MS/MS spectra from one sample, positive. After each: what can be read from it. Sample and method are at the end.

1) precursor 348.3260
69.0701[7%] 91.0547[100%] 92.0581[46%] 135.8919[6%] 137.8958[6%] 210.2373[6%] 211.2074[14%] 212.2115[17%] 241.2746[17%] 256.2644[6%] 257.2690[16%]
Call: Composition C23H42NO+; not identified further. This scan alone may not settle the call. Retention time: 8.9 min.

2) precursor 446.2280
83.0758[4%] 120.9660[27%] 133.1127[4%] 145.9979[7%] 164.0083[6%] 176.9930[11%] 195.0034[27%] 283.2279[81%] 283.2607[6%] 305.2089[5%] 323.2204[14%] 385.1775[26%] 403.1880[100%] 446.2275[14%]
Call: Composition C19H38NNaO7P+; not identified further. Retention time: 9.0 min.

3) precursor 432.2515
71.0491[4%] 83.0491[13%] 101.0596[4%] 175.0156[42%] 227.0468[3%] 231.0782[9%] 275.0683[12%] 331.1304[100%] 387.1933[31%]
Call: Neutral losses: C2H7N to 387.1933. Tentative formulas, best first: C21H39NO6P+ (score 0.56, explains 97%). The first would be C21H38NO6P as [M+H]+. If C21H39NO6P+: assigned ions: 387.1933 C19H32O6P+, 331.1304 C15H24O6P+, 275.0683 C11H16O6P+, 231.0782 C10H16O4P+, 175.0156 C6H8O4P+, 101.0596 C5H9O2+, 83.0491 C5H7O+, 71.0491 C4H7O+. Retention time: 9.2 min.

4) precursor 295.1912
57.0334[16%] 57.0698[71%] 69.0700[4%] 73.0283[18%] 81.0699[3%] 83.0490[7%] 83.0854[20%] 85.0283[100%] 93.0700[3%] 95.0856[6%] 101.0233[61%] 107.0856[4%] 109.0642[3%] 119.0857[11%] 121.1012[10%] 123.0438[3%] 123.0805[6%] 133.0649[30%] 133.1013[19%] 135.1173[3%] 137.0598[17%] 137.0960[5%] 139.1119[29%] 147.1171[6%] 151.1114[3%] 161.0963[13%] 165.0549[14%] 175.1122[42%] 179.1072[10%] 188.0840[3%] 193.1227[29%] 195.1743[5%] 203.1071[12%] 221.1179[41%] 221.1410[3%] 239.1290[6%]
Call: C17H27O4+; most likely C17H26O4 as [M+H]+. No structure assigned. Retention time: 9.2 min.
Assigned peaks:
221.1179 = C13H17O3+ loss of C4H10O
195.1743 = C13H23O+ loss of C4H4O3
193.1227 = C12H17O2+ loss of C5H10O2
179.1072 = C11H15O2+ loss of C6H12O2
175.1122 = C12H15O+ loss of C5H12O3
165.0549 = C9H9O3+ loss of C8H18O
161.0963 = C11H13O+ loss of C6H14O3
147.1171 = C11H15+ loss of C6H12O4
139.1119 = C9H15O+ loss of C8H12O3
137.0960 = C9H13O+ loss of C8H14O3
137.0598 = C8H9O2+ loss of C9H18O2
133.1013 = C10H13+ loss of C7H14O4
133.0649 = C9H9O+ loss of C8H18O3
123.0805 = C8H11O+ loss of C9H16O3
121.1012 = C9H13+ loss of C8H14O4
119.0857 = C9H11+ loss of C8H16O4
107.0856 = C8H11+ loss of C9H16O4
101.0233 = C4H5O3+ loss of C13H22O
95.0856 = C7H11+
85.0283 = C4H5O2+
83.0854 = C6H11+
83.0490 = C5H7O+
73.0283 = C3H5O2+
57.0698 = C4H9+
57.0334 = C3H5O+

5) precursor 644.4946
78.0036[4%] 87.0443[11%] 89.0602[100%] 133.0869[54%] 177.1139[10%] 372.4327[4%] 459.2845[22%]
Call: C32H70NO11+; most likely C32H66O11 as [M+NH4]+. No structure assigned. Likely class: Organooxygen compounds. Retention time: 9.3 min.
Assigned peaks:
177.1139 = C11H15NO+•
89.0602 = C4H9O2+
87.0443 = C4H7O2+
Structure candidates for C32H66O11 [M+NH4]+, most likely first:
37% CCCCCCCCCCCCOCCOCCOCCOCCOCCOCCOCCOCCOCCOCCO
6% CC(C)CC(C)CC(CC(C)C)OCCOCCOCCOCCOCCOCCOCCOCCOCCOCCO
4% CCCCCCCCCCC(C)OCCOCCOCCOCCOCCOCCOCCOCCOCCOCCO (in silico)
53% not listed

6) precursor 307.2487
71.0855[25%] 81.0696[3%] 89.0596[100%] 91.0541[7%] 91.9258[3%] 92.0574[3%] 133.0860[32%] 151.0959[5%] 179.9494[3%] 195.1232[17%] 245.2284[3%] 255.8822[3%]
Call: [M+H]+ of C16H34O5, probably CCCCCCCCOCCOCCOCCOCCO. Likely class: Organooxygen compounds. Retention time: 9.3 min.
Assigned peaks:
195.1232 = C8H19O5+ (*OCCOCCOCCOCCO)
151.0959 = C6H15O4+ (*OCCOCCOCCO)
133.0860 = C6H13O3+ (*CCOCCOCCO)
91.0541 = C7H7+
89.0596 = C4H9O2+ (*CCOCCO)
71.0855 = C5H11+ (*CCCCC)
Structure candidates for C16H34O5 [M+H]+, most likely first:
81% CCCCCCCCOCCOCCOCCOCCO
19% not listed

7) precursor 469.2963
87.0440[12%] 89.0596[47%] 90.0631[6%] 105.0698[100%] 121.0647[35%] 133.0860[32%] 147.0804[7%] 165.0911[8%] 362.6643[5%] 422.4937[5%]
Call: Fragments with one fitting formula: 165.0911 C10H13O2+, 133.0860 C6H13O3+, 121.0647 C8H9O+, 105.0698 C8H9+, 89.0596 C4H9O2+, 87.0440 C4H7O2+. Retention time: 9.3 min.

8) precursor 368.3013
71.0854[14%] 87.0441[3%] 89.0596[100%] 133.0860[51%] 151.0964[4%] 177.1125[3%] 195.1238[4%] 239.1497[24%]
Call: [M+NH4]+ of C18H38O6, probably 3,6,9,12,15-Pentaoxatricosan-1-ol, CCCCCCCCOCCOCCOCCOCCOCCO. Likely class: Organooxygen compounds. Retention time: 9.3 min.
Assigned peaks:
239.1497 = C10H23O6+ (*OCCOCCOCCOCCOCCO)
133.0860 = C6H13O3+ (*CCOCCOCCO)
89.0596 = C4H9O2+ (*CCOCCO)
71.0854 = C5H11+ (*CCCCC)
Structure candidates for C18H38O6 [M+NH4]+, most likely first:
71% 3,6,9,12,15-Pentaoxatricosan-1-ol, CCCCCCCCOCCOCCOCCOCCOCCO
29% not listed

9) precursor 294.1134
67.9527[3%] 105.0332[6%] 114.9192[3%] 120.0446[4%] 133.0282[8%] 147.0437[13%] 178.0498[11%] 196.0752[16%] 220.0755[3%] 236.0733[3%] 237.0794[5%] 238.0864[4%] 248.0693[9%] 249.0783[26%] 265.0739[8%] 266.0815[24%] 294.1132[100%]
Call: C18H16NO3+; most likely C18H15NO3 as [M+H]+. No structure assigned. Retention time: 9.3 min.
Assigned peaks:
294.1132 = precursor
266.0815 = C16H12NO3+ loss of C2H4
265.0739 = C16H11NO3+•
249.0783 = C16H11NO2+•
238.0864 = C15H12NO2+ loss of C3H4O
220.0755 = C15H10NO+ loss of C3H6O2
196.0752 = C13H10NO+ loss of C5H6O2
178.0498 = C9H8NO3+ loss of C9H8
147.0437 = C9H7O2+ loss of C9H9NO
133.0282 = C8H5O2+ loss of C10H11NO
120.0446 = C7H6NO+ loss of C11H10O2
105.0332 = C7H5O+ loss of C11H11NO2

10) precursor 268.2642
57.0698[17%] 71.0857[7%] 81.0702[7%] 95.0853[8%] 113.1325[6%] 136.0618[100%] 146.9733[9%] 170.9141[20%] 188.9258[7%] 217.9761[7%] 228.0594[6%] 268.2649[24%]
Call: Composition C17H34NO+; not identified further. This scan alone may not settle the call. Much of the strong signal is not assigned to this ion. Retention time: 9.3 min.

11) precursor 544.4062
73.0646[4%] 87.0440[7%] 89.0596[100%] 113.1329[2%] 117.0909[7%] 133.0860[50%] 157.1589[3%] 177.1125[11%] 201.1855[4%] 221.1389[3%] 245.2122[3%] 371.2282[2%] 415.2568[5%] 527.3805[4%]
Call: [M+NH4]+ of C26H54O10; best candidate, uncertain: CCCCCCCCOCCOCCOCCOCCOCCOCCOCCOCCOCCO. Likely class: Organooxygen compounds. Retention time: 9.4 min.
Assigned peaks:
527.3805 = C26H55O10+ loss of NH3
201.1855 = C12H25O2+
177.1125 = C8H17O4+
133.0860 = C6H13O3+
117.0909 = C6H13O2+
89.0596 = C4H9O2+
87.0440 = C4H7O2+
73.0646 = C4H9O+
Structure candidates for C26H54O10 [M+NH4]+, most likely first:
66% CCCCCCCCOCCOCCOCCOCCOCCOCCOCCOCCOCCO
4% CCCCC(CC)COCCOCCOCCOCCOCCOCCOCCOCCOCCO
30% not listed

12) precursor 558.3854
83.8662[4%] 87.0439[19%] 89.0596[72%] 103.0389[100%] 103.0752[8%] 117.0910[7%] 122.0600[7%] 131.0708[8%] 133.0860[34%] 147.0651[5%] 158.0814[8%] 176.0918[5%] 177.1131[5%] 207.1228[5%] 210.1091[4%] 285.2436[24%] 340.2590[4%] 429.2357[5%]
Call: [M+NH4]+ of C26H52O11; best candidate, uncertain: CCCCCCCCOCCOCCOCCOCCOCCOCCOCCOCCOCC(=O)O. Likely class: Carboxylic acids and derivatives. Retention time: 9.4 min.
Assigned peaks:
207.1228 = C9H19O5+
176.0918 = C7H14NO4+
158.0814 = C7H12NO3+
147.0651 = C6H11O4+
133.0860 = C6H13O3+
131.0708 = C6H11O3+
117.0910 = C6H13O2+
103.0752 = C5H11O2+
103.0389 = C4H7O3+
89.0596 = C4H9O2+
87.0439 = C4H7O2+
Structure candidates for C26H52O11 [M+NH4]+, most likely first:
51% CCCCCCCCOCCOCCOCCOCCOCCOCCOCCOCCOCC(=O)O
49% not listed

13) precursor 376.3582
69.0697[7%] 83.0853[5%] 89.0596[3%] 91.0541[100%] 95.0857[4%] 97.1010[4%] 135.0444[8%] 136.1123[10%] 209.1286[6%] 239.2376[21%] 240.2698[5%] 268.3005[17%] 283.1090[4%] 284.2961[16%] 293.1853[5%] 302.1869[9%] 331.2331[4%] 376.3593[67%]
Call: C25H46NO+; most likely C25H46NO as [M]+. No structure assigned. Likely class: Benzene and substituted derivatives. Retention time: 9.4 min.
Assigned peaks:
376.3593 = precursor
268.3005 = C18H38N+ loss of C7H8O
239.2376 = C16H31O+ loss of C9H15N
136.1123 = C9H14N+
95.0857 = C7H11+
91.0541 = C7H7+
83.0853 = C6H11+
69.0697 = C5H9+
Structure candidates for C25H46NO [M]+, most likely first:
9% CCCCCCCCCCCCCCCC(O)[N+](C)(C)Cc1ccccc1 (in silico)
5% CCCCCCCCCCCCC(O)CCC[N+](C)(C)Cc1ccccc1 (in silico)
4% benzyl-(2-hydroxyhexadecan-3-yl)-dimethylazanium, CCCCCCCCCCCCCC(C(C)O)[N+](C)(C)Cc1ccccc1
3% benzyl-(2-hydroxyhexadecyl)-dimethylazanium, CCCCCCCCCCCCCCC(O)C[N+](C)(C)Cc1ccccc1
79% not listed

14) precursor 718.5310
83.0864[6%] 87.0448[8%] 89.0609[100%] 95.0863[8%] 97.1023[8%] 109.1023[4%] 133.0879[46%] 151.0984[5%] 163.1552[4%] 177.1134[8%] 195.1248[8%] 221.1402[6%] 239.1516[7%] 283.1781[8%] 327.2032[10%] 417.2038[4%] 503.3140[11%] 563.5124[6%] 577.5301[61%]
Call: Ion formula probably C35H76NO13+. Retention time: 9.5 min.

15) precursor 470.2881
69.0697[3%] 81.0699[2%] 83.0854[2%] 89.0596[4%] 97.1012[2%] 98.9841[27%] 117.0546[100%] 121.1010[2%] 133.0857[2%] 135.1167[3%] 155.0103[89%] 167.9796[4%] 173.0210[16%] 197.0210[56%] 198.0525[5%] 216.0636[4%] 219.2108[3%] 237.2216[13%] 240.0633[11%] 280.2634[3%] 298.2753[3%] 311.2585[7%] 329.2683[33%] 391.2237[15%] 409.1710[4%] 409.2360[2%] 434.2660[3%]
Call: A weak lead: LPE 16:0;O, C21H44NO8P, [M+H]+. Retention time: 9.5 min.
Assigned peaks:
391.2237 = C19H36O6P+ loss of C2H9NO2
329.2683 = C19H37O4+ loss of C2H8NO4P
311.2585 = C19H35O3+ loss of C2H10NO5P
240.0633 = C7H15NO6P+
237.2216 = C16H29O+
198.0525 = C5H13NO5P+
197.0210 = C5H10O6P+
173.0210 = C3H10O6P+
155.0103 = C3H8O5P+
117.0546 = C5H9O3+
98.9841 = H4O4P+
89.0596 = C4H9O2+

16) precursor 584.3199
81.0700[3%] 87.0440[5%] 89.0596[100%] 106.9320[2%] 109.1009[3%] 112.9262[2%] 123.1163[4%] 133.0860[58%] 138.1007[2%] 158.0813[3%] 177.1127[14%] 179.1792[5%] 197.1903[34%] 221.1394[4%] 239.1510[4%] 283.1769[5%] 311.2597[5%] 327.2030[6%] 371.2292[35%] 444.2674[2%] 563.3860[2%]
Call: C31H47NNaO8+; most likely C31H47NO8 as [M+Na]+. No structure assigned. This scan alone may not settle the call. Retention time: 9.6 min.
Assigned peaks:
371.2292 = C19H33NO6+•
197.1903 = C13H25O+
179.1792 = C13H23+
123.1163 = C9H15+
87.0440 = C4H7O2+

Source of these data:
Organism: Escherichia coli
Mass spectrometer: Orbitrap ID-X
Preparation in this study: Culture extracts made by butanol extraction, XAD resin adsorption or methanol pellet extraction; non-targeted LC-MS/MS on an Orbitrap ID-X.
Sample metadata: extract: methanol pellet extraction; medium: M9; method: Orbitrap ID-X LC-MS/MS
Dataset: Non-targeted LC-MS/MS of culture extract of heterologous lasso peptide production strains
